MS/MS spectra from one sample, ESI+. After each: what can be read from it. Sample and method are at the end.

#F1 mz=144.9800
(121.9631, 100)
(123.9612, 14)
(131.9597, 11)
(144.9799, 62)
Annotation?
Reads as inorganic or metal-containing ion. This scan alone may not settle the call. Eluted at 875 s.

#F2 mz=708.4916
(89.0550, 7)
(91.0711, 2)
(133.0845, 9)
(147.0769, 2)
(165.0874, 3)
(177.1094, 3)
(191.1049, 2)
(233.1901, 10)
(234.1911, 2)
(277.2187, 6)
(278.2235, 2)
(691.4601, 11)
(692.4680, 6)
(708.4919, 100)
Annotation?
Ion C36H70NO12+, likely [M+NH4]+ of C36H66O12; structure open. This scan alone may not settle the call. Eluted at 878 s.
Structure candidates for C36H66O12 [M+NH4]+, most likely first: 25% Octoxynol-11, CC(C)(C)CC(C)(C)c1ccc(OCCOCCOCCOCCOCCOCCOCCOCCOCCOCCOCCO)cc1 | 24% CCCCCCCCc1ccc(OCCOCCOCCOCCOCCOCCOCCOCCOCCOCCOCCO)cc1 | 51% other
Peak assignments: 191.1049 C12H15O2+ | 691.4601 C36H67O12+ (loss of NH3) | 708.4919 C36H70NO12+ precursor

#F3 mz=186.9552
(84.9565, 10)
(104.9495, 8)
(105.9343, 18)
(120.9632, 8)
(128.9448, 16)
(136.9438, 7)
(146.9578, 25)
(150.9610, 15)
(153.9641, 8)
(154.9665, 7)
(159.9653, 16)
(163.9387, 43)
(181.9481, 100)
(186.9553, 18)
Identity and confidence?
Reads as inorganic or metal-containing ion. Eluted at 889 s.

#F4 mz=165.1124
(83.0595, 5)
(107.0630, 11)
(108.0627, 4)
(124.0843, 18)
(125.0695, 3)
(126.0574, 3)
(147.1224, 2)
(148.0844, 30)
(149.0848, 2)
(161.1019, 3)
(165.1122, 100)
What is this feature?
The ion is C8H13N4+. This scan alone may not settle the call. Eluted at 877 s.

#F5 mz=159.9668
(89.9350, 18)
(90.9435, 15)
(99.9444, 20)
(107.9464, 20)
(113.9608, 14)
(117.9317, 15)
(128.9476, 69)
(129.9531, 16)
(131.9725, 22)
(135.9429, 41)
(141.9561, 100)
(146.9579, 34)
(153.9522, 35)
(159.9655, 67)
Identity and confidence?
Reads as inorganic or metal-containing ion. Eluted at 896 s.

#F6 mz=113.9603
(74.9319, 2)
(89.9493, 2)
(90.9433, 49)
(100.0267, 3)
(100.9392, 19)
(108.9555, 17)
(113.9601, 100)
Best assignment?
Reads as inorganic or metal-containing ion. Eluted at 895 s.

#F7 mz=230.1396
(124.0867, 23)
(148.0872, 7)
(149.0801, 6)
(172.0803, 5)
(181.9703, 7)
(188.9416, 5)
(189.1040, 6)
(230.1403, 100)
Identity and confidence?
The ion is C12H16N5+. Likely class: Diazines. This scan alone may not settle the call. Eluted at 879 s.
Peak assignments: 124.0867 C6H10N3+ (loss of C6H6N2) | 148.0872 C8H10N3+ (loss of C4H6N2) | 149.0801 C7H9N4+ (loss of C5H7N) | 230.1403 C12H16N5+ precursor

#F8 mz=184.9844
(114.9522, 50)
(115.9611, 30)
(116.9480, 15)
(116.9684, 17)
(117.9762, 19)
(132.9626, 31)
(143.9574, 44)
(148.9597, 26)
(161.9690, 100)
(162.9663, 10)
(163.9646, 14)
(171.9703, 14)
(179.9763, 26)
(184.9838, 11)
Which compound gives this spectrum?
Reads as inorganic or metal-containing ion. Eluted at 881 s.

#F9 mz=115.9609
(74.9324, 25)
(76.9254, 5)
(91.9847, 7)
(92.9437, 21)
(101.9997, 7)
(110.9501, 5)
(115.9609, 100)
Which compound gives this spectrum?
Reads as inorganic or metal-containing ion. Eluted at 881 s.

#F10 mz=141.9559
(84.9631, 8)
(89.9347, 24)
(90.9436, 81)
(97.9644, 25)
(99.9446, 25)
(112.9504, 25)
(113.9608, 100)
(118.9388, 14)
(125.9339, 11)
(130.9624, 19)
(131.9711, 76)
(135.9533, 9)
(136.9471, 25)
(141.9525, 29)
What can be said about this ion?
Reads as inorganic or metal-containing ion. Eluted at 896 s.

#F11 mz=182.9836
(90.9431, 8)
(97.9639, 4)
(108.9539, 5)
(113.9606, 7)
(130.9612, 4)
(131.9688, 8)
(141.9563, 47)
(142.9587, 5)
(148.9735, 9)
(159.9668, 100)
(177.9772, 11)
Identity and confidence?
Reads as inorganic or metal-containing ion. Eluted at 895 s.

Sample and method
MS platform: maXis 4G
Run type: blank
Data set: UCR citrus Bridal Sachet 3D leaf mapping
